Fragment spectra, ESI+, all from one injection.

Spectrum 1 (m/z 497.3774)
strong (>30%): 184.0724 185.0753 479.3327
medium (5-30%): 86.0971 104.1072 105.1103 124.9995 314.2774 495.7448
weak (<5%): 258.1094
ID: Fragments with one fitting formula: 104.1072 C5H14NO+, 86.0971 C5H12N+. Possible markers: 104.1072 (choline). No confident formula. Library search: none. Eluted at 97 s.

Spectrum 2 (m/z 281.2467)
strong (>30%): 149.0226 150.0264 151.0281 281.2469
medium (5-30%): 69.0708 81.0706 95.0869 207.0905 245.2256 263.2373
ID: Ion formula probably C18H33O2+. Another ion of the same compound would help confirm this. Much of the strong signal is not assigned to this ion. Eluted at 174 s.

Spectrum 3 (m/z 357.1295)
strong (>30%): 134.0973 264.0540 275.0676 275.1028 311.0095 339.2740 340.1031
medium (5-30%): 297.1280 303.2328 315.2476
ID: Neutral losses: NH3 to 340.1031. No confident formula. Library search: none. Eluted at 30 s.

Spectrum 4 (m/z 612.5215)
strong (>30%): 559.4721 [C36H63O4+] 577.4819 [C36H65O5+] 595.4932 [C36H67O6+]
medium (5-30%): 279.2318 [C18H31O2+] 391.3560 [C26H47O2+] 405.3720 [C27H49O2+] 435.3450 449.2626 541.4628 [C36H61O3+] 612.5181 [precursor]
ID: Likely formula C36H66O6 ([M+NH4]+, ion C36H70NO6+). Confidence 0.86. Eluted at 139 s.

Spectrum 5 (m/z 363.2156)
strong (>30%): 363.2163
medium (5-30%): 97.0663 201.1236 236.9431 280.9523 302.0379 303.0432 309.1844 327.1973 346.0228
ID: Ion formula probably C21H31O5+. Eluted at 31 s.

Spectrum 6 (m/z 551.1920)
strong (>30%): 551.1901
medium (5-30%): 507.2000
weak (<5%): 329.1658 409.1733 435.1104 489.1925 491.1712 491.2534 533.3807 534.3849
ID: Neutral losses: CO2 to 507.2000, C2H4O2 to 491.1712. No confident formula. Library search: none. Eluted at 46 s.

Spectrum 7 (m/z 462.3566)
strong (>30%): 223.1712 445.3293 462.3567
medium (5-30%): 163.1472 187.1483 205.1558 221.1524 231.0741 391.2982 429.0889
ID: Neutral losses: NH3 to 445.3293. Fragments with one fitting formula: 163.1472 C12H19+. No confident formula. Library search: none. Eluted at 72 s.

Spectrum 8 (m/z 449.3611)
strong (>30%): 403.3572 [C27H47O2+] 413.3424 [C28H45O2+] 431.3534 [C28H47O3+] 449.3616 [precursor]
medium (5-30%): 277.2206 279.2343 333.2740 389.1950 389.3513
weak (<5%): 109.1001 [C8H13+]
ID: Ion formula probably C28H49O4+. Another ion of the same compound would help confirm this. Confidence 0.62. Eluted at 120 s.

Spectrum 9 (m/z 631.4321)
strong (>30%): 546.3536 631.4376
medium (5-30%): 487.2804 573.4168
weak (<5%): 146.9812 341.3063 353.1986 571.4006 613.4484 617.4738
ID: Ranked ion formulas (unconfirmed): C36H59N2O7+ (70% of fragment height). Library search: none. Eluted at 132 s.

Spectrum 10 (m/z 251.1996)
strong (>30%): 81.0700 [C6H9+] 135.1159 [C10H15+] 149.0227 251.1999 [precursor]
medium (5-30%): 67.0557 121.1002 [C9H13+] 149.0974 149.1328 [C11H17+] 177.1261 [C12H17O+] 233.1889 [C16H25O+]
ID: The ion is C16H27O2+. Confidence 0.97. Eluted at 135 s.

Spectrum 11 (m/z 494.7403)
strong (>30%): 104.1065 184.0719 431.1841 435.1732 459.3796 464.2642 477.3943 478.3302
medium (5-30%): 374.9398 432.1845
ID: Fragments with one fitting formula: 104.1065 C5H14NO+. Possible markers: 104.1065 (choline). No confident formula. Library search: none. Eluted at 105 s.

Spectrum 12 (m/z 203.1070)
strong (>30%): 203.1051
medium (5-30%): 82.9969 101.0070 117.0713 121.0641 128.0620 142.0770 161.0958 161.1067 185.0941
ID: The ion is C13H15O2+. Eluted at 63 s.

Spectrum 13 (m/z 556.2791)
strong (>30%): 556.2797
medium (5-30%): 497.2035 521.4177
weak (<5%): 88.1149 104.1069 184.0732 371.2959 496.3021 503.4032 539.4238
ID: Neutral losses: C3H9N to 497.2035. Fragments with one fitting formula: 104.1069 C5H14NO+. No confident formula. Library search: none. Eluted at 70 s.

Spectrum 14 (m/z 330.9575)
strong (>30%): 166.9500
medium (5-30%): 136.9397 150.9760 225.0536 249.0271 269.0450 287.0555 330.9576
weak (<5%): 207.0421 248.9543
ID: Reads as inorganic or metal-containing ion. This scan alone may not settle the call. Confidence 0.77. Eluted at 25 s.

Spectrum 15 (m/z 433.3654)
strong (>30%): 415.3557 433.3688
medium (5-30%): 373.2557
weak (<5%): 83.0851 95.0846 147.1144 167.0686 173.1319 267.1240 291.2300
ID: Fragments with one fitting formula: 173.1319 C13H17+, 95.0846 C7H11+, 83.0851 C6H11+. No confident formula. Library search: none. Eluted at 182 s.

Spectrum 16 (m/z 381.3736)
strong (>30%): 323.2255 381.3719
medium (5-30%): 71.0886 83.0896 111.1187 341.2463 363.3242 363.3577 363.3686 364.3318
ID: Ion formula probably C25H49O2+. Eluted at 194 s.

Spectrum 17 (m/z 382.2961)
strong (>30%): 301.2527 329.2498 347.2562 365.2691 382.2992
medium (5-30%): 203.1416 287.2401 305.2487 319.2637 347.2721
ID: Neutral losses: NH3 to 365.2691, H2O + NH3 to 347.2562. No confident formula. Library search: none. Eluted at 45 s.

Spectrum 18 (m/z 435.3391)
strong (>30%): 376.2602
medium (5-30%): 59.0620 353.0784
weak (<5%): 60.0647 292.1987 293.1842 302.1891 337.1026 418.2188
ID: Ranked ion formulas (unconfirmed): C29H43N2O+ (40% of fragment height). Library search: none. Eluted at 36 s.

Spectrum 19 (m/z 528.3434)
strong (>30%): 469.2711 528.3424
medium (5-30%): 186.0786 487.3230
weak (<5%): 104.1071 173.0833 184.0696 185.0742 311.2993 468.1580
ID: The ion is C26H52NNaO6P+. Another ion of the same compound would help confirm this. Eluted at 133 s.

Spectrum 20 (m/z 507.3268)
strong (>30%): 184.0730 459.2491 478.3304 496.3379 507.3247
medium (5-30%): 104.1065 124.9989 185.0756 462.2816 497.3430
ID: Fragments with one fitting formula: 104.1065 C5H14NO+. Possible markers: 104.1065 (choline). No confident formula. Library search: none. Eluted at 97 s.

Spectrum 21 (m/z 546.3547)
strong (>30%): 487.2777 [C23H45NaO7P+] 546.3536 [precursor]
medium (5-30%): 528.4382
weak (<5%): 86.0974 104.1065 [C5H14NO+] 146.9801 341.3006 528.4828 529.3671 529.4207
ID: Likely the lipid LPC 18:0 (C26H54NO7P, [M+Na]+). Confidence 0.79. Eluted at 185 s.

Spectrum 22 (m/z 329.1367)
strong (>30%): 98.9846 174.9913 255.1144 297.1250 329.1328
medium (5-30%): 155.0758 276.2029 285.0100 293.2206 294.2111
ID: No confident formula. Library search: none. Eluted at 30 s.

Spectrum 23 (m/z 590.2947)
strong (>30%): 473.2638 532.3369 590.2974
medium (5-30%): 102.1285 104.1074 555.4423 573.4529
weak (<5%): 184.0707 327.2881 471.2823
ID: Fragments with one fitting formula: 104.1074 C5H14NO+, 102.1285 C6H16N+. No confident formula. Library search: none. Eluted at 125 s.

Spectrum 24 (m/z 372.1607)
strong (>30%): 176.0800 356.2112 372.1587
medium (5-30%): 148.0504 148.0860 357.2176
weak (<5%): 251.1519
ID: Ion formula probably C19H23ClN5O+. Eluted at 35 s.

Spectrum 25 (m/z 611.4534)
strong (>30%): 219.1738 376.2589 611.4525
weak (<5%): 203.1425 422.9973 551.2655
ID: Ranked ion formulas (unconfirmed): C35H63O8+ (69% of fragment height). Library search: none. Eluted at 37 s.

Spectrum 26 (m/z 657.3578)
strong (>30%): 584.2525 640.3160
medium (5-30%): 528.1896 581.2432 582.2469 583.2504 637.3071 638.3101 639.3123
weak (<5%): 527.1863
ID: Ranked ion formulas (unconfirmed): C44H49O5+ (47% of fragment height). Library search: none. Eluted at 161 s.

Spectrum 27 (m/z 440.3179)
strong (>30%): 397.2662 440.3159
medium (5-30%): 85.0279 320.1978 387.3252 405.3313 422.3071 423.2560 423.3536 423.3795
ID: Neutral losses: H2O to 422.3071. Fragments with one fitting formula: 85.0279 C4H5O2+. No confident formula. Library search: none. Eluted at 127 s.

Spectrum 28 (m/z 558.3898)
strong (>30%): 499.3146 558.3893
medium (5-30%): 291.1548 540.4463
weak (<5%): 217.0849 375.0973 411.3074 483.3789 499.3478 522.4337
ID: Neutral losses: C3H9N to 499.3146. Ranked ion formulas (unconfirmed): C28H58NNaO6P+ (68% of fragment height). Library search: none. Eluted at 179 s.

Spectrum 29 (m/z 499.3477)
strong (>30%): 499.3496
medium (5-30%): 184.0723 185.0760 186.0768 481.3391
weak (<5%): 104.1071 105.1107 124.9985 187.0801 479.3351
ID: Fragments with one fitting formula: 104.1071 C5H14NO+. Possible markers: 104.1071 (choline). No confident formula. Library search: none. Eluted at 94 s.

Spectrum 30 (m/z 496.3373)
strong (>30%): 496.3390 [precursor]
medium (5-30%): 184.0732 [C5H15NO4P+] 461.3977 478.3287 [C24H49NO6P+]
weak (<5%): 86.0997 104.1082 133.0844 283.1740 313.2704 443.3891
ID: Ion formula probably C24H51NO7P+. Class: Glycerophospholipids. Confidence 0.71. Eluted at 179 s.

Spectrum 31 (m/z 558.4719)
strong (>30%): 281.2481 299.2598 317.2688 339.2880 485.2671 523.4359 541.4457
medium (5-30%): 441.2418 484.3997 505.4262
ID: Neutral losses: NH3 to 541.4457. No confident formula. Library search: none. Eluted at 110 s.

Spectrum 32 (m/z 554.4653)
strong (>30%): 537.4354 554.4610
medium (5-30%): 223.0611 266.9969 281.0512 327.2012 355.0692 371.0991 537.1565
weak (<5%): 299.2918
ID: Neutral losses: NH3 to 537.4354. No confident formula. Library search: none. Eluted at 179 s.

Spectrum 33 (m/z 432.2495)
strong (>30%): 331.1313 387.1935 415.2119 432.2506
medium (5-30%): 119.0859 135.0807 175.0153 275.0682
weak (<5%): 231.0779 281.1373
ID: Fragments with one fitting formula: 135.0807 C9H11O+, 119.0859 C9H11+. Ranked ion formulas (unconfirmed): C21H39NO6P+ (90% of fragment height). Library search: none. Eluted at 43 s.

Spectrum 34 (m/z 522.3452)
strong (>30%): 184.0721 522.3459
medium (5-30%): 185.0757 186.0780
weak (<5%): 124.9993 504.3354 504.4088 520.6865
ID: A weak lead: LPC 18:2, C26H50NO7P, [M+H]+. The selected precursor is its M+2 isotope peak. Confidence 0.51. Eluted at 72 s.

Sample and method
Run type: pooled QC
Method: QTOF positive mode
Study: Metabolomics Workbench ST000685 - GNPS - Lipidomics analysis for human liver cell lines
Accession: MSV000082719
